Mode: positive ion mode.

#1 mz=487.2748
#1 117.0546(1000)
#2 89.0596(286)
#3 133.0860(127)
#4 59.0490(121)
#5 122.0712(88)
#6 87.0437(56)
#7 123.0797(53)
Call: [M+H]+ of C21H42O12; best candidate, uncertain: COC(=O)COCCOCCOCCOCCOCCOCCOCCOCCOCCO. Retention 7.4 min.
Peaks:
  59.0490 C3H7O+
  87.0437 C4H7O2+
  89.0596 C4H9O2+
  117.0546 C5H9O3+
  123.0797 C8H11O+
  133.0860 C6H13O3+
Structure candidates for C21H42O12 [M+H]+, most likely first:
  COC(=O)COCCOCCOCCOCCOCCOCCOCCOCCOCCO, p=0.63
  O=C(O)CCOCCOCCOCCOCCOCCOCCOCCOCCOCCO, p=0.07
  something else, p=0.30

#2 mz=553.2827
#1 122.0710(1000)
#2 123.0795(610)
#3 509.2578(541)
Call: Tentatively COC(=O)COCCOCCOCCOCCOCCOCCOCCOCCOCCOCCO or a related isomer (C23H46O13, [M+Na]+). This ion alone may not settle the call. Retention 7.4 min.
Peaks:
  123.0795 C8H11O+

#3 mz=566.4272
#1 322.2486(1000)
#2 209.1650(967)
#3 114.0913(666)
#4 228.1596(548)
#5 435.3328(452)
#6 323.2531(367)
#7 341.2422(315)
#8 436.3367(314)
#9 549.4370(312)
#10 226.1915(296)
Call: Best ion formula, uncertain: C30H56N5O5+. Retention 7.4 min.
Peaks:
  114.0913 C6H12NO+
  209.1650 C12H21N2O+
  226.1915 C12H24N3O+
  228.1596 C12H22NO3+
  322.2486 C18H32N3O2+
  341.2422 C16H31N5O3+•
  435.3328 C24H43N4O3+
Structure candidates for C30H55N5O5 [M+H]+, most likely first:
  O=C1CCCCCNC(=O)CCCCCNC(=O)CCCCCNC(=O)CCCCCNC(=O)CCCCCN1, p=0.11
  N#CCCCCCNC(=O)CCCCCNC(=O)CCCCCNC(=O)CCCCCNC(=O)CCCCCO (in silico), p=0.07
  something else, p=0.82

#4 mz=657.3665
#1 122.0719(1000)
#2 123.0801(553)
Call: Likely HO-PEG14-OH, OCCOCCOCCOCCOCCOCCOCCOCCOCCOCCOCCOCCOCCOCCO (C28H58O15, [M+Na]+). This ion alone may not settle the call. Retention 7.5 min.
Peaks:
  122.0719 C8H10O+•
  123.0801 C8H11O+

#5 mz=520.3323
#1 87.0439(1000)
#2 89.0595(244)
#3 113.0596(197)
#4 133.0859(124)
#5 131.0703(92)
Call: [M+NH4]+ of C22H46O12; best candidate, uncertain: undecaethylene glycol, OCCOCCOCCOCCOCCOCCOCCOCCOCCOCCOCCO. Retention 7.7 min.
Peaks:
  87.0439 C4H7O2+
  89.0595 C4H9O2+
  113.0596 C6H9O2+
  131.0703 C6H11O3+
  133.0859 C6H13O3+
Structure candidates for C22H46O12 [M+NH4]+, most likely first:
  undecaethylene glycol, OCCOCCOCCOCCOCCOCCOCCOCCOCCOCCOCCO, p=0.69
  something else, p=0.31

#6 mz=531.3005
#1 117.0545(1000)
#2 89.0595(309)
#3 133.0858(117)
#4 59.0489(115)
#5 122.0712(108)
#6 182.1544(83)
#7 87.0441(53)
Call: [M+H]+ of C23H46O13; best candidate, uncertain: COC(=O)COCCOCCOCCOCCOCCOCCOCCOCCOCCOCCO. Class: Carboxylic acids and derivatives. Retention 7.7 min.
Peaks:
  59.0489 C3H7O+
  87.0441 C4H7O2+
  89.0595 C4H9O2+
  117.0545 C5H9O3+
  133.0858 C6H13O3+
Structure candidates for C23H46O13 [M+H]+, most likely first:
  COC(=O)COCCOCCOCCOCCOCCOCCOCCOCCOCCOCCO, p=0.67
  O=C(O)CCOCCOCCOCCOCCOCCOCCOCCOCCOCCOCCO, p=0.03
  something else, p=0.30

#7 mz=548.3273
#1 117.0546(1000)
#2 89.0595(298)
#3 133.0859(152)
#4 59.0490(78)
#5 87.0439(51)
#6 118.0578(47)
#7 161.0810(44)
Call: Likely COC(=O)COCCOCCOCCOCCOCCOCCOCCOCCOCCOCCO (C23H46O13, [M+NH4]+). Retention 7.8 min.
Peaks:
  59.0490 C3H7O+
  87.0439 C4H7O2+
  89.0595 C4H9O2+ (*CCOCCO)
  117.0546 C5H9O3+
  133.0859 C6H13O3+ (*CCOCCOCCO)
  161.0810 C7H13O4+
Structure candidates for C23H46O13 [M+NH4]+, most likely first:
  COC(=O)COCCOCCOCCOCCOCCOCCOCCOCCOCCOCCO, p=0.73
  O=C(O)CCOCCOCCOCCOCCOCCOCCOCCOCCOCCOCCO, p=0.04
  something else, p=0.23

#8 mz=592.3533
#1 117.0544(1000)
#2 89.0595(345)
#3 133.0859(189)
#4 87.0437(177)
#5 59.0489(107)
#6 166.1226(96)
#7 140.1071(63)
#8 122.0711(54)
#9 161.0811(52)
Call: Likely COC(=O)COCCOCCOCCOCCOCCOCCOCCOCCOCCOCCOCCO (C25H50O14, [M+NH4]+). Class: Carboxylic acids and derivatives. Retention 7.8 min.
Peaks:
  59.0489 C3H7O+
  87.0437 C4H7O2+
  89.0595 C4H9O2+ (*CCOCCO)
  117.0544 C5H9O3+
  133.0859 C6H13O3+ (*CCOCCOCCO)
  161.0811 C7H13O4+
  166.1226 C10H16NO+
Structure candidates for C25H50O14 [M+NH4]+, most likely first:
  COC(=O)COCCOCCOCCOCCOCCOCCOCCOCCOCCOCCOCCO, p=0.71
  something else, p=0.29

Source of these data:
Source given for the study: environmental samples
Acquired on: Q Exactive
Study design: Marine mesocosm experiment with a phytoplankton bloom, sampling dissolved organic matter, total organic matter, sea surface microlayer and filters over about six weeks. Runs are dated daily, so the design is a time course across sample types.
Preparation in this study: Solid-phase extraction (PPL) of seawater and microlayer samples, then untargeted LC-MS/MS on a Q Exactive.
Material: total organic matter
Extract: solid-phase extraction (PPL)
Setting: seaspray mesocosm
Data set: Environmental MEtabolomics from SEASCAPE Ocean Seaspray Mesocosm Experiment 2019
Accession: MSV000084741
